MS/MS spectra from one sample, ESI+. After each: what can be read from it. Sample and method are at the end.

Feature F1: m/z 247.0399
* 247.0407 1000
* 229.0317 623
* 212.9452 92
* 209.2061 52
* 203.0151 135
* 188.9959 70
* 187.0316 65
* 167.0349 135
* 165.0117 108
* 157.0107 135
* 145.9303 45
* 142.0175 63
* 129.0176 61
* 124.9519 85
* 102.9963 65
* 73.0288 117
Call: Likely formula C7H12O8 ([M+Na]+, ion C7H12NaO8+). This ion alone may not settle the call. Retention 89 s.
Annotated peaks: 73.0288 C3H5O2+ loss of C4H7NaO6 | 129.0176 C5H5O4+ loss of C2H7NaO4 | 157.0107 C4H6NaO5+ loss of C3H6O3 | 203.0151 C5H8NaO7+ loss of C2H4O | 229.0317 C7H10NaO7+ loss of H2O | 247.0407 C7H12NaO8+ (precursor)

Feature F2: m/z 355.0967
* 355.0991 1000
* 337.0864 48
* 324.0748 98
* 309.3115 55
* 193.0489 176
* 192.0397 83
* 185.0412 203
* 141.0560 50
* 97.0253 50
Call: Tentatively Leonuriside A, COc1cc(O)cc(OC)c1OC1OC(CO)C(O)C(O)C1O or a related isomer (C14H20O9, [M+Na]+). Class: Organooxygen compounds. Retention 194 s.
Annotated peaks: 97.0253 C3H6NaO2+ | 185.0412 C6H10NaO5+ loss of C8H10O4 | 192.0397 C8H9NaO4+• | 193.0489 C10H9O4+ loss of C4H11NaO5 | 337.0864 C14H18NaO8+ loss of H2O | 355.0991 C14H20NaO9+ (precursor)
Candidates for C14H20O9 [M+Na]+, with the chance of each: Leonuriside A, COc1cc(O)cc(OC)c1OC1OC(CO)C(O)C(O)C1O (31%) | Koaburaside, COc1cc(OC2OC(CO)C(O)C(O)C2O)cc(OC)c1O (16%) | none of these (53%)

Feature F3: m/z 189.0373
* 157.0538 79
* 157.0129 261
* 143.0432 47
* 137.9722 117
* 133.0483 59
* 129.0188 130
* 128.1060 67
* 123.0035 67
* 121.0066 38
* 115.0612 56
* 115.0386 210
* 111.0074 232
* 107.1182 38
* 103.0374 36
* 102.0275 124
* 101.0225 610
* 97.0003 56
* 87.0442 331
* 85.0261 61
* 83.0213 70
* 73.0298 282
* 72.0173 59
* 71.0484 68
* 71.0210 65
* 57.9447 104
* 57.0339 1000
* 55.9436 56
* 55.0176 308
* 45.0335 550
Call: Likely formula C7H8O6 ([M+H]+, ion C7H9O6+). Retention 79 s.
Annotated peaks: 45.0335 C2H5O+ loss of C5H4O5 | 55.0176 C3H3O+ loss of C4H6O5 | 57.0339 C3H5O+ loss of C4H4O5 | 71.0484 C4H7O+ loss of C3H2O5 | 87.0442 C4H7O2+ loss of C3H2O4 | 101.0225 C4H5O3+ loss of C3H4O3 | 111.0074 C5H3O3+ loss of C2H6O3 | 115.0386 C5H7O3+ loss of C2H2O3 | 129.0188 C5H5O4+ loss of C2H4O2 | 133.0483 C5H9O4+ loss of C2O2 | 157.0129 C6H5O5+ loss of CH4O
Candidates for C7H8O6 [M+H]+, with the chance of each: COC(=O)C(O)C1OC(=O)C=C1O (8%) | COC(=O)C1OC(=O)C(O)=C1OC (in silico) (6%) | methyl 5-hydroxy-3,4-dioxooxane-2-carboxylate, COC(=O)C1OCC(O)C(=O)C1=O (5%) | none of these (81%)

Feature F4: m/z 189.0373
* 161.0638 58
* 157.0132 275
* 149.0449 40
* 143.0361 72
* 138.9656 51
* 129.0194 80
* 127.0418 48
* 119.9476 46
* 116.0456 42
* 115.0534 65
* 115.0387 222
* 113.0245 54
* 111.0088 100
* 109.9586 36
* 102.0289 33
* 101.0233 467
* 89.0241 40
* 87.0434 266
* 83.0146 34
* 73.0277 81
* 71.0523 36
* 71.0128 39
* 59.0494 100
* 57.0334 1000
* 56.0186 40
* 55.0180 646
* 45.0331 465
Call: Likely formula C7H8O6 ([M+H]+, ion C7H9O6+). Retention 91 s.
Annotated peaks: 45.0331 C2H5O+ loss of C5H4O5 | 55.0180 C3H3O+ loss of C4H6O5 | 57.0334 C3H5O+ loss of C4H4O5 | 59.0494 C3H7O+ loss of C4H2O5 | 73.0277 C3H5O2+ loss of C4H4O4 | 87.0434 C4H7O2+ loss of C3H2O4 | 89.0241 C3H5O3+ loss of C4H4O3 | 101.0233 C4H5O3+ loss of C3H4O3 | 115.0387 C5H7O3+ loss of C2H2O3 | 157.0132 C6H5O5+ loss of CH4O
Candidates for C7H8O6 [M+H]+, with the chance of each: COC(=O)C(O)C1OC(=O)C=C1O (8%) | COC(=O)C1OC(=O)C(O)=C1OC (in silico) (6%) | methyl 5-hydroxy-3,4-dioxooxane-2-carboxylate, COC(=O)C1OCC(O)C(=O)C1=O (5%) | none of these (81%)

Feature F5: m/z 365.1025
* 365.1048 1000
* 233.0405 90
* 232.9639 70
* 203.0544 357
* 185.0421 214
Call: Likely formula C12H22O11 ([M+Na]+, ion C12H22NaO11+). Retention 111 s.
Annotated peaks: 185.0421 C6H10NaO5+ loss of C6H12O6 | 203.0544 C8H11O6+ loss of C4H11NaO5 | 365.1048 C12H22NaO11+ (precursor)

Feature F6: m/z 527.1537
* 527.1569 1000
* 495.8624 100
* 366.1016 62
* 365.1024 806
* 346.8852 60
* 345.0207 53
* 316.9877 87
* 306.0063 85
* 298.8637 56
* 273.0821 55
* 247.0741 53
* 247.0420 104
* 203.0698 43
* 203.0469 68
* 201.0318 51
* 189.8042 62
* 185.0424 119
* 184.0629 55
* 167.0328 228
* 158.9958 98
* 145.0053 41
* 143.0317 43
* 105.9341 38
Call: Likely formula C18H32O16 ([M+Na]+, ion C18H32NaO16+). Class: Organooxygen compounds. Retention 87 s.
Annotated peaks: 143.0317 C4H8NaO4+ | 167.0328 C8H7O4+ | 185.0424 C6H10NaO5+ | 203.0698 C12H11O3+ | 247.0420 C7H12NaO8+ | 273.0821 C8H17O10+ | 365.1024 C12H22NaO11+ loss of C6H10O5 | 527.1569 C18H32NaO16+ (precursor)

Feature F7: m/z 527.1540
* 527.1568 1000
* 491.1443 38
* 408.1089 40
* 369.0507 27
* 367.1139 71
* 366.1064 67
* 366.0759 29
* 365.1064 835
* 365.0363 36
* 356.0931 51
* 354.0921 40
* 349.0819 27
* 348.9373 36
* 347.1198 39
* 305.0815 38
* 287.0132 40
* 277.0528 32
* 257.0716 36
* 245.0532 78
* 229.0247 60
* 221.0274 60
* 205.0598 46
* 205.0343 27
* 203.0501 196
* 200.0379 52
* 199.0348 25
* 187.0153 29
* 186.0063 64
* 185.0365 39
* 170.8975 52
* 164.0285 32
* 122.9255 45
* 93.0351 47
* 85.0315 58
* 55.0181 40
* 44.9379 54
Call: Likely formula C18H32O16 ([M+Na]+, ion C18H32NaO16+). Class: Organooxygen compounds. Retention 74 s.
Annotated peaks: 55.0181 C3H3O+ | 305.0815 C10H18NaO9+ | 347.1198 C11H23O12+ loss of C7H9NaO4 | 527.1568 C18H32NaO16+ (precursor)

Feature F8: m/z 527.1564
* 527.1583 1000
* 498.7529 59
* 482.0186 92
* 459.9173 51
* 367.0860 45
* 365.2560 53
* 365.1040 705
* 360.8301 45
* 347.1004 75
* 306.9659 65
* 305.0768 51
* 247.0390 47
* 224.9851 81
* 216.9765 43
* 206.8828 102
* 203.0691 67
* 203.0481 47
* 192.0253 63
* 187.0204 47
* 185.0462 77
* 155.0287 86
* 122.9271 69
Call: Likely formula C18H32O16 ([M+Na]+, ion C18H32NaO16+). Class: Organooxygen compounds. Retention 71 s.
Annotated peaks: 187.0204 C5H8NaO6+ | 203.0691 C12H11O3+ | 224.9851 C3H6NaO10+ | 365.1040 C12H22NaO11+ loss of C6H10O5 | 527.1583 C18H32NaO16+ (precursor)

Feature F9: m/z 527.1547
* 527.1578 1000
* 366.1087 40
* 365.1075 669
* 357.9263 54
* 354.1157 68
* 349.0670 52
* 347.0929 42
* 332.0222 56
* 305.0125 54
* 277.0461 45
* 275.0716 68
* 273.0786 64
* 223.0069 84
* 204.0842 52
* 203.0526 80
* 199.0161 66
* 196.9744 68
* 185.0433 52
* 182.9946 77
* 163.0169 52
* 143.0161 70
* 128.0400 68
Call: Likely formula C18H32O16 ([M+Na]+, ion C18H32NaO16+). Class: Organooxygen compounds. Retention 87 s.
Annotated peaks: 185.0433 C8H9O5+ | 203.0526 C6H12NaO6+ | 305.0125 C8H10NaO11+ | 347.0929 C12H20NaO10+ loss of C6H12O6 | 527.1578 C18H32NaO16+ (precursor)
Candidates for C18H32O16 [M+Na]+, with the chance of each: Melezitose, OCC1OC(OC2C(O)C(CO)OC2(CO)OC2OC(CO)C(O)C(O)C2O)C(O)C(O)C1O (13%) | none of these (87%)

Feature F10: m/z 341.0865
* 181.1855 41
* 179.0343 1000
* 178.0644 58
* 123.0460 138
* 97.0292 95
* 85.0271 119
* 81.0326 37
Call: Likely Esculin, O=c1ccc2cc(OC3OC(CO)C(O)C(O)C3O)c(O)cc2o1 or a close isomer (C15H16O9, [M+H]+). Class: Coumarins and derivatives. Retention 251 s.
Annotated peaks: 85.0271 C4H5O2+ | 97.0292 C5H5O2+ | 179.0343 C9H7O4+ loss of C6H10O5
Candidates for C15H16O9 [M+H]+, with the chance of each: Esculin, O=c1ccc2cc(OC3OC(CO)C(O)C(O)C3O)c(O)cc2o1 (76%) | Daphnin, O=c1ccc2ccc(OC3OC(CO)C(O)C(O)C3O)c(O)c2o1 (3%) | none of these (21%)

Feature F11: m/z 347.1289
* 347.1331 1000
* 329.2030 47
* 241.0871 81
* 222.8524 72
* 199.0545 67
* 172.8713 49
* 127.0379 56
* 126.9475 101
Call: Ion formula probably C13H24NaO9+. This scan alone may not settle the call. Retention 268 s.

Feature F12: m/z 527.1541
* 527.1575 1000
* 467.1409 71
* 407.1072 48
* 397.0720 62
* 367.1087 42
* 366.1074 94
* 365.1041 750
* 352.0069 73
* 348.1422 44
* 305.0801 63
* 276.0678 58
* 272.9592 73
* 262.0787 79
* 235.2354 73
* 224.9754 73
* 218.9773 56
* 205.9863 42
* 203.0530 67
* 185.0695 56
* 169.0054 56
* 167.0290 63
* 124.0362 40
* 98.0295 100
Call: Likely formula C18H32O16 ([M+Na]+, ion C18H32NaO16+). Class: Organooxygen compounds. Retention 88 s.
Annotated peaks: 203.0530 C6H12NaO6+ | 365.1041 C12H22NaO11+ loss of C6H10O5 | 467.1409 C18H27O14+ loss of H5NaO2 | 527.1575 C18H32NaO16+ (precursor)

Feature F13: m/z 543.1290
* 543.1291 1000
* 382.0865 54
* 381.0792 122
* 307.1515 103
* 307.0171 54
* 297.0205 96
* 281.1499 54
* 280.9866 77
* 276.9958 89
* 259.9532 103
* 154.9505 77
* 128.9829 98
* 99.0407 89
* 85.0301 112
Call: Ion formula probably C21H28NaO15+. This scan alone may not settle the call. Retention 85 s.
Annotated peaks: 99.0407 C3H8NaO2+ | 281.1499 C17H22NaO2+ | 297.0205 C10H10NaO9+ | 381.0792 C15H18NaO10+ loss of C6H10O5 | 543.1291 C21H28NaO15+ (precursor)

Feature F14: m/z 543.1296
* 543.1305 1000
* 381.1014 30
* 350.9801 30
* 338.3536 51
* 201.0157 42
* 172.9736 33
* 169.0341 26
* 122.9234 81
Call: Ion formula probably C21H28NaO15+. This scan alone may not settle the call. Retention 73 s.

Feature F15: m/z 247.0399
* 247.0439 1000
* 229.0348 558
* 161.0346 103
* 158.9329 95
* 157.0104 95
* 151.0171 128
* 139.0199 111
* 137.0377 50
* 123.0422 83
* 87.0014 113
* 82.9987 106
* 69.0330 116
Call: Ion formula probably C7H12NaO8+. This scan alone may not settle the call. Retention 76 s.

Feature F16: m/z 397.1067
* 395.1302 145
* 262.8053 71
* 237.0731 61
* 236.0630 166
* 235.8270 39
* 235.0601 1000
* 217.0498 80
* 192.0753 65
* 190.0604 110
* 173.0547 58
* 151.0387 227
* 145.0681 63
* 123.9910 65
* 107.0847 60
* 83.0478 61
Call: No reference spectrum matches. Tentative formulas, best first: C18H17N6O3S+ (score 0.10, explains 83%). Small ions: 173.0547 C6H9N2O4+. Retention 285 s.

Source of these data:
Organism: Nepenthes x ventrata
Mass spectrometer: Bruker Daltonics maXis series
Study design: Leaf blades and pitcher tissue of the carnivorous hybrid Nepenthes x ventrata were compared by untargeted LC-MS metabolomics. Pitchers were either fed Drosophila melanogaster for 72 h or left unfed, and polar and non-polar extracts were analysed.
Extract: polar (methanol buffer)
Time: 72 h
Method: diluted 1:10 injection, positive mode
Material: leaf blade
Treatment: untreated (no prey)
Dataset: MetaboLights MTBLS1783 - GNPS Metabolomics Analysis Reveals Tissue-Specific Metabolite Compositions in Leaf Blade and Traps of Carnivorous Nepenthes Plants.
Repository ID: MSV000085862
